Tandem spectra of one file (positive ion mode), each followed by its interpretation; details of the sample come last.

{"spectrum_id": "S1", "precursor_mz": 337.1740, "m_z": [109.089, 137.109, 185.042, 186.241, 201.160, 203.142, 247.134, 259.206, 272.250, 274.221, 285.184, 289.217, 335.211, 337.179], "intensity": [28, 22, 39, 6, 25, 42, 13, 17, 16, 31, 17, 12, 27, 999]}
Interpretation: Ion formula probably C20H26NaO3+. This ion alone may not settle the call. Eluted at 5.7 min.

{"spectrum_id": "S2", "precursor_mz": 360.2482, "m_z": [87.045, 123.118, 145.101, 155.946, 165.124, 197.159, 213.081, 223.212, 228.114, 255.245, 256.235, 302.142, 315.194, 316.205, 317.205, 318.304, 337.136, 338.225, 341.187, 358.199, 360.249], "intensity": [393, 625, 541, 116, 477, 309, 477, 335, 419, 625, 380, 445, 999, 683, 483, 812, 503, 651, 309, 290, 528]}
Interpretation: Low-mass fragments fit 123.118 C9H15+, 87.045 C4H7O2+. Eluted at 5.7 min.

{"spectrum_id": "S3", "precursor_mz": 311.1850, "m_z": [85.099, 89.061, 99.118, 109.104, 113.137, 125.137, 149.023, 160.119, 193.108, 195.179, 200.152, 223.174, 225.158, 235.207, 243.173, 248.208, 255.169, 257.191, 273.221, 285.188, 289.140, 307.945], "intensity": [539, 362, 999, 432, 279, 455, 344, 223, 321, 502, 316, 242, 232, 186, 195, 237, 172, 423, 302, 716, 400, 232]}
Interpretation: Low-mass fragments fit 99.118 C7H15+, 89.061 C4H9O2+, 85.099 C6H13+. Eluted at 5.8 min.

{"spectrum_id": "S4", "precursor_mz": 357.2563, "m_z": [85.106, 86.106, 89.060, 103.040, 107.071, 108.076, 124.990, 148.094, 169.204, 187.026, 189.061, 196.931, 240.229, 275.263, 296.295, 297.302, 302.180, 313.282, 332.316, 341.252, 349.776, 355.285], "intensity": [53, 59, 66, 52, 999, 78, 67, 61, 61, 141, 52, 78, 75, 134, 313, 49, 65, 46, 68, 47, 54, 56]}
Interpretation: C18H38NaO5+; most likely C18H38O5 as [M+Na]+. No structure assigned. Class: Organooxygen compounds. This ion alone may not settle the call. Eluted at 6.0 min.
Fragment ions: 103.040 = C4H7O3+; 107.071 = C4H11O3+

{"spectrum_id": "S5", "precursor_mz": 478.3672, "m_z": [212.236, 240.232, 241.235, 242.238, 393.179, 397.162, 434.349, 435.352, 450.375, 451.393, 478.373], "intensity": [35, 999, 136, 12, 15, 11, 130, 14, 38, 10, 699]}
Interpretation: Formula candidates: C32H48NO2+ (score 0.74, explains 70%). Top candidate: [M+H]+ of C32H47NO2. Eluted at 6.0 min.

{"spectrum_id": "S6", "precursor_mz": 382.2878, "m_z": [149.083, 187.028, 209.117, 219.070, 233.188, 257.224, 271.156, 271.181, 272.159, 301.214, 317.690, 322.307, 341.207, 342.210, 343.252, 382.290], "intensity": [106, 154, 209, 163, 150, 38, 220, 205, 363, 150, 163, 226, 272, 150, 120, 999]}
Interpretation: Ion formula probably C20H41NNaO4+. This ion alone may not settle the call. Eluted at 6.1 min.

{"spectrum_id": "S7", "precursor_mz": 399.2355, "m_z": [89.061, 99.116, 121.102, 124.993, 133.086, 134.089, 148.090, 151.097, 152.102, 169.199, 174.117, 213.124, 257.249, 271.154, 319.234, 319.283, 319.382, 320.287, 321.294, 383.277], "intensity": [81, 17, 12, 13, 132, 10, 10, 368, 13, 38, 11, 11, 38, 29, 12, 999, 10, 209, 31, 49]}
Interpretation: [M+H]+ of C18H38O7S; a weak lead is 2-[2-(2-dodecoxyethoxy)ethoxy]ethyl hydrogen sulfate, CCCCCCCCCCCCOCCOCCOCCOS(=O)(=O)O or something close to it. Class: Organic sulfuric acids and derivatives. Eluted at 6.1 min.
Ranked candidates for C18H38O7S [M+H]+: 2-[2-(2-dodecoxyethoxy)ethoxy]ethyl hydrogen sulfate, CCCCCCCCCCCCOCCOCCOCCOS(=O)(=O)O: 0.56; none of these: 0.44
Fragment ions: 89.061 = C4H9O2+; 133.086 = C6H13O3+; 151.097 = C6H15O4+; 319.283 = C18H39O4+

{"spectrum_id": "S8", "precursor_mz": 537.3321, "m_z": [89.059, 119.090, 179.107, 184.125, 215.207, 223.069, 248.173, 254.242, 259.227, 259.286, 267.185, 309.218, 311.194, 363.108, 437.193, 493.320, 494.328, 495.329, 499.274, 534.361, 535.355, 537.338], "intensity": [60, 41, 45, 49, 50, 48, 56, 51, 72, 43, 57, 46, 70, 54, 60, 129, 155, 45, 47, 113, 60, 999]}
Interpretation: Mass differences fit HNCO to 494.328. Low-mass fragments fit 89.059 C4H9O2+. Eluted at 6.1 min.

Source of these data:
Sample origin: Homo sapiens
MS platform: maXis
Preparation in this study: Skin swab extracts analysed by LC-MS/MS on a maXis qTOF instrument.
Material: skin swab extract
Title: skin swabs
